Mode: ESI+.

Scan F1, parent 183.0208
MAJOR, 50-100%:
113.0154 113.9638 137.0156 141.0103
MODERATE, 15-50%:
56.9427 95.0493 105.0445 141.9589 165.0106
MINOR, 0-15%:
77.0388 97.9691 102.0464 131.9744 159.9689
Ion C9H8ClO2+, likely [M+H]+ of C9H7ClO2; structure open. tR 403 s.
Chance of each structure for C9H7ClO2 [M+H]+: 4-(2-chlorophenyl)oxetan-2-one, O=C1CC(c2ccccc2Cl)O1: 7%; O=C1CC(c2ccc(Cl)cc2)O1 (in silico): 6%; something else: 87%
Peaks: 165.0106 = C9H6ClO+ (H2O lost); 141.0103 = C7H6ClO+ (C2H2O lost); 137.0156 = C8H6Cl+ (CH2O2 lost); 113.0154 = C6H6Cl+ (C3H2O2 lost); 102.0464 = C8H6+•; 95.0493 = C6H7O+ (C3HClO lost); 77.0388 = C6H5+ (C3H3ClO2 lost)

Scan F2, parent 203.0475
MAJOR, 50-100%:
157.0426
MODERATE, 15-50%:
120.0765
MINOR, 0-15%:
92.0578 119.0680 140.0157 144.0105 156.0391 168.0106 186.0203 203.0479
Reads as iron adduct ion (FeC6H15N2O2+). tR 404 s.

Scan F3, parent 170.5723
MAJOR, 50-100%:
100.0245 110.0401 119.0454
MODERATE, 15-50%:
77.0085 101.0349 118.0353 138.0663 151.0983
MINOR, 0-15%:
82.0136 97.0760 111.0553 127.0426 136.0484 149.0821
Formula: undetermined. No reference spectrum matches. tR 421 s.

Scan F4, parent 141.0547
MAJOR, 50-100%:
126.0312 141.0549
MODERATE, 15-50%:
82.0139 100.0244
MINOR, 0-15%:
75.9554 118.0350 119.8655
Ion formula C7H9O3+; adduct and structure open. tR 387 s.

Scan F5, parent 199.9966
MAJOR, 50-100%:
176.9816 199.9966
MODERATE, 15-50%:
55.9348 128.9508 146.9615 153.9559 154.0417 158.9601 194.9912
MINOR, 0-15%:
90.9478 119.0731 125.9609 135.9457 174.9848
Reads as inorganic or metal-containing ion. tR 390 s.

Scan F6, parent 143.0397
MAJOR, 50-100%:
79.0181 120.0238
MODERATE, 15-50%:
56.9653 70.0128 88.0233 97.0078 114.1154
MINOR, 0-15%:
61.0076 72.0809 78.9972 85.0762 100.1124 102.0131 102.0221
Formula: undetermined. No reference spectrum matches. tR 401 s.

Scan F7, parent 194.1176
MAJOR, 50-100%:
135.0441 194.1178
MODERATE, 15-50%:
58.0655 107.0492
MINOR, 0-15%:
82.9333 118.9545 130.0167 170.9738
Ion C11H16NO2+, likely [M]+ of C11H16NO2; structure open. tR 429 s.
Chance of each structure for C11H16NO2 [M]+: (4-carboxyphenyl)methyl-trimethylazanium, C[N+](C)(C)Cc1ccc(C(=O)O)cc1: 52%; (3-carboxyphenyl)methyl-trimethylazanium, C[N+](C)(C)Cc1cccc(C(=O)O)c1: 6%; something else: 42%
Peaks: 194.1178 = C11H16NO2+ (precursor); 135.0441 = C8H7O2+ (C3H9N lost); 107.0492 = C7H7O+ (C4H9NO lost); 58.0655 = C3H8N+ (C8H8O2 lost)

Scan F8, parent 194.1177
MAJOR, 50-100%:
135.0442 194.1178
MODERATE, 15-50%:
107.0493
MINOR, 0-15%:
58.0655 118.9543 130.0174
Ion C11H16NO2+, likely [M]+ of C11H16NO2; structure open. tR 394 s.
Chance of each structure for C11H16NO2 [M]+: (4-carboxyphenyl)methyl-trimethylazanium, C[N+](C)(C)Cc1ccc(C(=O)O)cc1: 52%; (3-carboxyphenyl)methyl-trimethylazanium, C[N+](C)(C)Cc1cccc(C(=O)O)c1: 6%; something else: 42%
Peaks: 194.1178 = C11H16NO2+ (precursor); 135.0442 = C8H7O2+ (C3H9N lost); 107.0493 = C7H7O+ (C4H9NO lost); 58.0655 = C3H8N+ (C8H8O2 lost)

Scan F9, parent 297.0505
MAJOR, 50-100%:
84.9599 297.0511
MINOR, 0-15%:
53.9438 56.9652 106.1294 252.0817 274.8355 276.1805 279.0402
Reads as inorganic or metal-containing ion. tR 418 s.

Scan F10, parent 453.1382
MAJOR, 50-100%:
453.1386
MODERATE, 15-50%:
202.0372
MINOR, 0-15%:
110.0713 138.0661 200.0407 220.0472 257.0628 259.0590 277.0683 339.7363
Low-mass fragments fit 138.0661 C6H8N3O+, 110.0713 C5H8N3+. Commonly read as 110.0713 (histidine immonium), though other structures fit. Formula: undetermined. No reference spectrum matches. tR 416 s.

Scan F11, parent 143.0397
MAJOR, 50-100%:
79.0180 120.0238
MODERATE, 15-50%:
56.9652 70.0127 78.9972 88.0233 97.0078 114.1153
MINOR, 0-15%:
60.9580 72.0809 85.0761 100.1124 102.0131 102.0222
Formula: undetermined. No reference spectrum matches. tR 360 s.

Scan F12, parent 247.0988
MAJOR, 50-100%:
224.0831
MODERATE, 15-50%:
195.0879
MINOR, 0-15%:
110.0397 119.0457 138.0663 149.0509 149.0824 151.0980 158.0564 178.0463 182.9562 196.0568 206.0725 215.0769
Low-mass fragments fit 151.0980 C7H11N4+. Formula: undetermined. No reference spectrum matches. tR 419 s.

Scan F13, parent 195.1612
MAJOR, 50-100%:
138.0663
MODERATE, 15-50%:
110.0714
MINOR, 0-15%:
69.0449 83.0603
Low-mass fragments fit 110.0714 C5H8N3+, 83.0603 C4H7N2+, 69.0449 C3H5N2+. Commonly read as 110.0714 (histidine immonium), though other structures fit. Formula: undetermined. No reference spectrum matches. tR 417 s.

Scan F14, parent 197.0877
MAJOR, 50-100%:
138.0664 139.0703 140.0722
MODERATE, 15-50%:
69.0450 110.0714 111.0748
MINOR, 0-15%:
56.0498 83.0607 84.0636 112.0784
Low-mass fragments fit 83.0607 C4H7N2+, 69.0450 C3H5N2+. Formula: undetermined. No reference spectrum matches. tR 418 s.

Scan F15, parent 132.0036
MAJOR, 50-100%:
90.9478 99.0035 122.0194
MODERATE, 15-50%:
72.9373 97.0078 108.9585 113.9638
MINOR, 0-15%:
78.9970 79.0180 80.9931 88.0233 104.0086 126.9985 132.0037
Reads as inorganic or metal-containing ion. tR 413 s.

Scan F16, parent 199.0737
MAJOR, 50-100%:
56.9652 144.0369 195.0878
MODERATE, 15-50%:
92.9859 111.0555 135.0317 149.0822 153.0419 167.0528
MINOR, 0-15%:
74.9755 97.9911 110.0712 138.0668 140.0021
Low-mass fragments fit 149.0822 C7H9N4+, 138.0668 C6H8N3O+, 110.0712 C5H8N3+. Formula: undetermined. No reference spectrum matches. tR 420 s.

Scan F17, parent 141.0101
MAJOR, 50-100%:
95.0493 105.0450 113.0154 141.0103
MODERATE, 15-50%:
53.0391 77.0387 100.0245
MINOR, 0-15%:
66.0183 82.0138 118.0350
Ion C7H6ClO+, likely [M+H]+ of C7H5ClO; structure open. tR 402 s.

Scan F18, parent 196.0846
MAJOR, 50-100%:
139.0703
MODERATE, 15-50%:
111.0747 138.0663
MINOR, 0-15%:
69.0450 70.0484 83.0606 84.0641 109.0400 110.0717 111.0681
Low-mass fragments fit 138.0663 C6H8N3O+, 110.0717 C5H8N3+, 83.0606 C4H7N2+, 69.0450 C3H5N2+. Formula: undetermined. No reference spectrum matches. tR 416 s.

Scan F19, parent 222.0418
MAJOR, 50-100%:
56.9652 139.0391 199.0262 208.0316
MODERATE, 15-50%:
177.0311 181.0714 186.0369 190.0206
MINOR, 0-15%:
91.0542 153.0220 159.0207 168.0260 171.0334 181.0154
Reads as calcium adduct ion (CaC7H13NO3Na+). tR 383 s.

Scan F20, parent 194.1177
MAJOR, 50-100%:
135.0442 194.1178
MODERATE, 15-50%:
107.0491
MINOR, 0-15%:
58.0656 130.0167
Ion C11H16NO2+, likely [M]+ of C11H16NO2; structure open. tR 454 s.
Chance of each structure for C11H16NO2 [M]+: (4-carboxyphenyl)methyl-trimethylazanium, C[N+](C)(C)Cc1ccc(C(=O)O)cc1: 52%; (3-carboxyphenyl)methyl-trimethylazanium, C[N+](C)(C)Cc1cccc(C(=O)O)c1: 6%; something else: 42%
Peaks: 194.1178 = C11H16NO2+ (precursor); 135.0442 = C8H7O2+ (C3H9N lost); 107.0491 = C7H7O+ (C4H9NO lost); 58.0656 = C3H8N+ (C8H8O2 lost)

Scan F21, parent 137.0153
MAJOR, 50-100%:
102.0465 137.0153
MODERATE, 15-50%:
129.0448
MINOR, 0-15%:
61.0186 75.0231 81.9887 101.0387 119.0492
Best ion formula, uncertain: C8H6Cl+. tR 404 s.
Peaks: 137.0153 = C8H6Cl+ (precursor); 102.0465 = C8H6+•; 101.0387 = C8H5+ (HCl lost)

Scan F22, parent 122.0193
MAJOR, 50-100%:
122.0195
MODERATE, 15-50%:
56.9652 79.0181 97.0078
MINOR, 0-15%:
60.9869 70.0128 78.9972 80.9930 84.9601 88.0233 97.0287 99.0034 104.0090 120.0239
Precursor loses H2O to 104.0090. Formula: undetermined. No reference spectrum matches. tR 412 s.

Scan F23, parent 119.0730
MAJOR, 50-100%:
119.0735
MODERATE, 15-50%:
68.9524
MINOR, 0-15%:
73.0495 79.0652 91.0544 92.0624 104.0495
Precursor loses HCN to 92.0624. Low-mass fragments fit 104.0495 C7H6N+, 91.0544 C7H7+. Commonly read as 91.0544 (benzyl or tropylium), though other structures fit. Formula: undetermined. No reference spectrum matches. tR 409 s.

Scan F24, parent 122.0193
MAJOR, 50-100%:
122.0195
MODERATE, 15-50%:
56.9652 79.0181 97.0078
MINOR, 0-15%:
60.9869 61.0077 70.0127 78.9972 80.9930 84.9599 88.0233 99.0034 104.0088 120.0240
Precursor loses H2O to 104.0088. Formula: undetermined. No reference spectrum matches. tR 377 s.

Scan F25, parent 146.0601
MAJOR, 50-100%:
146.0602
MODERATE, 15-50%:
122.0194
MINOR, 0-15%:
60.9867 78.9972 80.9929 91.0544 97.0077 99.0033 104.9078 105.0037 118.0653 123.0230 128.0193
Best ion formula, uncertain: C9H8NO+. A better scan would help confirm this. tR 363 s.

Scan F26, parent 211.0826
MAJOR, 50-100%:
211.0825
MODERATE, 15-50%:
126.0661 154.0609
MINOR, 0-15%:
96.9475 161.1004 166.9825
[M+H]+ of C8H10N4O3; probably 1,3,7-trimethyluric acid, Cn1c(=O)c2c(nc(O)n2C)n(C)c1=O or a near isomer. tR 358 s.
Chance of each structure for C8H10N4O3 [M+H]+: 1,3,7-trimethyluric acid, Cn1c(=O)c2c(nc(O)n2C)n(C)c1=O: 49%; 1,3,9-trimethyluric acid, Cn1c(=O)c2[nH]c(=O)n(C)c2n(C)c1=O: 15%; something else: 36%
Peaks: 211.0825 = C8H11N4O3+ (precursor); 154.0609 = C6H8N3O2+ (C2H3NO lost); 126.0661 = C5H8N3O+ (C3H3NO2 lost)

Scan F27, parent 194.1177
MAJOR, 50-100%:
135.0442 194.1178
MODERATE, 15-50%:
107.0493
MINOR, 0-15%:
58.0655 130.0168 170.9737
Ion C11H16NO2+, likely [M]+ of C11H16NO2; structure open. tR 367 s.
Chance of each structure for C11H16NO2 [M]+: (4-carboxyphenyl)methyl-trimethylazanium, C[N+](C)(C)Cc1ccc(C(=O)O)cc1: 52%; (3-carboxyphenyl)methyl-trimethylazanium, C[N+](C)(C)Cc1cccc(C(=O)O)c1: 6%; something else: 42%
Peaks: 194.1178 = C11H16NO2+ (precursor); 135.0442 = C8H7O2+ (C3H9N lost); 107.0493 = C7H7O+ (C4H9NO lost); 58.0655 = C3H8N+ (C8H8O2 lost)

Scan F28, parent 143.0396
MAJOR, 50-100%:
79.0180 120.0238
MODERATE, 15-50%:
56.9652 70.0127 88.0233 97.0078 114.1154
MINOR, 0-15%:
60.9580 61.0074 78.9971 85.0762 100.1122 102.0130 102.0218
Formula: undetermined. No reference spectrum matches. tR 430 s.

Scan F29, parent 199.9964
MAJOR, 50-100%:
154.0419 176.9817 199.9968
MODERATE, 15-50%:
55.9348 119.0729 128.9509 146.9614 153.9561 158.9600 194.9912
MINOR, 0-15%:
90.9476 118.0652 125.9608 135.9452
Reads as inorganic or metal-containing ion. tR 425 s.

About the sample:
Species: Camellia sinensis
Acquired on: Thermo Q-Exactive Focus
Treatment: Liubao tea
Material: dark tea leaves
Time: 3 years storage
Factory: Guangxi Zhuang Autonomous Region Wu Zhou Tea Factory
Study: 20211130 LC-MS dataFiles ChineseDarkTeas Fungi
